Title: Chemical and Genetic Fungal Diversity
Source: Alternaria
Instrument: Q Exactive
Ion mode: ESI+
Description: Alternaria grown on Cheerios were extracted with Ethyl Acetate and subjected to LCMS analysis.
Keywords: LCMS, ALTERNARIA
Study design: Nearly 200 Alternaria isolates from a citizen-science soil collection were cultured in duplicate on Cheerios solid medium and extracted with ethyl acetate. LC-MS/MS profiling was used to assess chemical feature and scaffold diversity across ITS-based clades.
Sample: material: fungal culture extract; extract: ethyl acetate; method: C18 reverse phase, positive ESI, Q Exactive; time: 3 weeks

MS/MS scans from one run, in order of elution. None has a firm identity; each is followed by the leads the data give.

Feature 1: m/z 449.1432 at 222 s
strong (>30%): 285.0751 [C16H13O5+ (C6H12O5 lost)] 287.0908 [C16H15O5+ (C6H10O5 lost)] 303.0856 [C16H15O6+ (C6H10O4 lost)]
medium (5-30%): 85.0282 [C4H5O2+] 229.0857 [C14H13O3+] 257.0802 [C15H13O4+ (C7H12O6 lost)] 259.0960 [C15H15O4+ (C7H10O6 lost)] 273.0752 [C15H13O5+ (C7H12O5 lost)] 286.0785 288.0941 304.0890 449.1423 [C22H25O10+ precursor]
weak (<5%): 69.0335 [C4H5O+]
What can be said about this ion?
Ion C22H25O10+, likely [M+H]+ of C22H24O10; structure open. Estimated probability 0.84.

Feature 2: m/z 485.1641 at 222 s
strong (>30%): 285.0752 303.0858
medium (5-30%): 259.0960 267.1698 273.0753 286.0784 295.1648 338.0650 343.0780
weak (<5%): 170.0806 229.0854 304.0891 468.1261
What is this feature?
Best ion formula, uncertain: C22H29O12+. Another ion of the same compound would help confirm this. Some main peaks are unassigned, so the spectrum may be mixed.

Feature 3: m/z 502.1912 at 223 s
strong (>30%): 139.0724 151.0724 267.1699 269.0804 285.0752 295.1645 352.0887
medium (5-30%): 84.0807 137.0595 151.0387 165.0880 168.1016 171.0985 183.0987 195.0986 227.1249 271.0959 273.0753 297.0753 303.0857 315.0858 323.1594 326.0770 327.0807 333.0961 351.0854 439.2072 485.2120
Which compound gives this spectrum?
Best ion formula, uncertain: C22H32NO12+. Another ion of the same compound would help confirm this. Some main peaks are unassigned, so the spectrum may be mixed.

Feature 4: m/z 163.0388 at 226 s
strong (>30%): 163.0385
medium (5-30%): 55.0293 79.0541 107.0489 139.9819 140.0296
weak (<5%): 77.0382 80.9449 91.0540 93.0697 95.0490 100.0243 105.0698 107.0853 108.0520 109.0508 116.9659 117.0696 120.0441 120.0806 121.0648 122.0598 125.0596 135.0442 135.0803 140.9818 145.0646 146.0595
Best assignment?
Mass differences fit CO to 135.0442. Low-mass fragments fit 107.0489 C7H7O+, 91.0540 C7H7+, 55.0293 C2H3N2+. No formula scored well. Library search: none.

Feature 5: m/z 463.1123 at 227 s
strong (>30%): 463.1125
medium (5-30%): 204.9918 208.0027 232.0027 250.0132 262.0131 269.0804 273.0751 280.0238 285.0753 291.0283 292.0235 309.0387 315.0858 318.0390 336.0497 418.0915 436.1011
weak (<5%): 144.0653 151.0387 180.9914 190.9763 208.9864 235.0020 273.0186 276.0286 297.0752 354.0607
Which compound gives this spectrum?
Mass differences fit HCN to 436.1011, CH3NO to 418.0915. Low-mass fragments fit 144.0653 C6H10NO3+. No formula scored well. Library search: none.

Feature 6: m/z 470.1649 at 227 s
strong (>30%): 303.0858 [C16H15O6+ (C5H13NO5 lost)]
medium (5-30%): 139.0726 259.0962 [C15H15O4+] 285.0751 304.0891
weak (<5%): 229.0857 [C14H13O3+]
Which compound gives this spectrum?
Best ion formula, uncertain: C21H28NO11+. Estimated probability 0.81.

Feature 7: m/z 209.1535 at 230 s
strong (>30%): 150.0911 151.1115 [C10H15O+ (C3H6O lost)] 164.1067 191.1428 [C13H19O+ (H2O lost)]
medium (5-30%): 69.0699 [C5H9+ (C8H12O2 lost)] 71.0491 [C4H7O+ (C9H14O lost)] 83.0490 [C5H7O+ (C8H14O lost)] 95.0854 [C7H11+ (C6H10O2 lost)] 97.0647 [C6H9O+ (C7H12O lost)] 107.0854 [C8H11+ (C5H10O2 lost)] 109.1011 [C8H13+ (C5H8O2 lost)] 120.0806 121.1010 125.0959 [C8H13O+ (C5H8O lost)] 131.0853 [C10H11+ (C3H10O2 lost)] 133.1010 [C10H13+ (C3H8O2 lost)] 135.0802 [C9H11O+ (C4H10O lost)] 135.1165 [C10H15+ (C3H6O2 lost)] 139.1116 [C9H15O+ (C4H6O lost)] 147.1166 [C11H15+ (C2H6O2 lost)] 149.0961 [C10H13O+ (C3H8O lost)] 149.1323 [C11H17+ (C2H4O2 lost)] 163.1478 [C12H19+ (CH2O2 lost)] 173.1322 [C13H17+ (2 H2O lost)] 182.1174 191.0701 192.1463 209.1531 [C13H21O2+ precursor]
Which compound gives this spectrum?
Ion C13H21O2+, likely [M+H]+ of C13H20O2; structure open. Estimated probability 0.76.
Structure candidates for C13H20O2 [M+H]+, most likely first: CC(=O)C=CC12OC1(C)CCCC2(C)C 10%; 3,3,5-trimethyl-4-[(E)-3-oxobut-1-enyl]cyclohexan-1-one, CC(=O)C=CC1C(C)CC(=O)CC1(C)C 6%; something else 84%

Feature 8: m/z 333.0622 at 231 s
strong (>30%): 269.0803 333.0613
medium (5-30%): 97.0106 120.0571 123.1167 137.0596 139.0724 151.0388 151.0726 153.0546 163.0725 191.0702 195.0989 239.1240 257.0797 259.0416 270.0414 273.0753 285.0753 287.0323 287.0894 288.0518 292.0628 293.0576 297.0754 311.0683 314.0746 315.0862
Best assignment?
Reads as metal adduct ion. Estimated probability 0.57.

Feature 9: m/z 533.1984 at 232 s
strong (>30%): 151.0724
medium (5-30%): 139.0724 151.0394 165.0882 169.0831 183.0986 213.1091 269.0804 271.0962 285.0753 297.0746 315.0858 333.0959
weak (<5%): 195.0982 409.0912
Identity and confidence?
No formula scored well. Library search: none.

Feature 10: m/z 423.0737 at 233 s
strong (>30%): 302.0779 [C16H14O6+•] 333.0420 [C16H13O6S+ (C3H6O3 lost)] 405.0629 [C19H17O8S+ (H2O lost)] 423.0737 [C19H19O9S+ precursor]
medium (5-30%): 59.0606 228.0776 256.0725 271.0603 [C15H11O5+ (C4H8O4S lost)] 284.0674 [C16H12O5+•] 289.0518 [C15H13O4S+ (C4H6O5 lost)] 301.0718 303.0315 [C15H11O5S+ (C4H8O4 lost)] 303.0820 315.0309 [C16H11O5S+ (C3H8O4 lost)] 316.0384 334.0452 359.0576 [C18H15O6S+ (CH2O2 + H2O lost)] 406.0656
weak (<5%): 243.0651 [C14H11O4+ (C5H8O5S lost)] 255.0646 [C15H11O4+ (C4H8O5S lost)] 285.0743 [C16H13O5+ (C3H6O4S lost)]
Best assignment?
Best ion formula, uncertain: C19H19O9S+. Estimated probability 0.78.

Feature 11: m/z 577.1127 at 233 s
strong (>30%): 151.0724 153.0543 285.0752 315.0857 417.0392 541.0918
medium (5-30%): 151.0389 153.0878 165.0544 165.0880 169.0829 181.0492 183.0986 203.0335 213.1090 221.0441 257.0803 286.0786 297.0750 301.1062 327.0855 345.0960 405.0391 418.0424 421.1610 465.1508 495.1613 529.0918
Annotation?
Mass differences fit 2 H2O to 541.0918. Low-mass fragments fit 153.0543 C8H9O3+. Formula candidates: C17H31NaO18P+ (score 0.44, explains 93%); C28H26NaO10S+ (score 0.33, explains 96%). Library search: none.

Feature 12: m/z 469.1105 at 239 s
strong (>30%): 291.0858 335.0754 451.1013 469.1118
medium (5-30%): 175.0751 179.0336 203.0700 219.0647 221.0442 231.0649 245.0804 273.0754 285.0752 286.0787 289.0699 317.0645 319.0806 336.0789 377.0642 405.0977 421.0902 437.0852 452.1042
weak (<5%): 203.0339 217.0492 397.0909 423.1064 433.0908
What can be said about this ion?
Mass differences fit H2O to 451.1013. Formula candidates: C24H21O10+ (score 0.71, explains 87%); C16H25N2O12S+ (score 0.11, explains 94%). Under C24H21O10+: fragments: 451.1013 C24H19O9+, 437.0852 C23H17O9+, 433.0908 C24H17O8+, 423.1064 C23H19O8+, 421.0902 C23H17O8+, 397.0909 C21H17O8+, 377.0642 C21H13O7+, 335.0754 C16H15O8+, 319.0806 C16H15O7+, 317.0645 C16H13O7+, 291.0858 C15H15O6+, 289.0699 C15H13O6+, 285.0752 C16H13O5+, 273.0754 C15H13O5+, 245.0804 C14H13O4+, 231.0649 C13H11O4+, 221.0442 C11H9O5+, 219.0647 C12H11O4+, 217.0492 C12H9O4+, 203.0700 C12H11O3+, 203.0339 C11H7O4+, 179.0336 C9H7O4+, 175.0751 C11H11O2+. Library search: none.

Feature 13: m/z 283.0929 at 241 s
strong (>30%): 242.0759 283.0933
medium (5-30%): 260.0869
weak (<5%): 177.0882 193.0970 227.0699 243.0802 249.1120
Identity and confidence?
Best ion formula, uncertain: C15H16NaO4+. A better scan would help confirm this.

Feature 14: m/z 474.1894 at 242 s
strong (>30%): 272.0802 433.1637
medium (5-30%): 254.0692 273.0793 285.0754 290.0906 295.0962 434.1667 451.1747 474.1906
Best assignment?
Formula candidates: C20H32N3O8S+ (score 0.31, explains 87%). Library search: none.

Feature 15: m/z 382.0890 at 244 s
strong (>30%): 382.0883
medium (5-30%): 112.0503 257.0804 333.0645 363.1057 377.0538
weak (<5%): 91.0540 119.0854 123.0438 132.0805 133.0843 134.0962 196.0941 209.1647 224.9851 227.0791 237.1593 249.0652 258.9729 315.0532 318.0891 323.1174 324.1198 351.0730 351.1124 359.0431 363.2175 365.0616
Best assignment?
Mass differences fit NH3 to 365.0616. Low-mass fragments fit 134.0962 C9H12N+, 132.0805 C9H10N+, 123.0438 C7H7O2+, 119.0854 C9H11+, 112.0503 C4H6N3O+, 91.0540 C7H7+. No formula scored well. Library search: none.
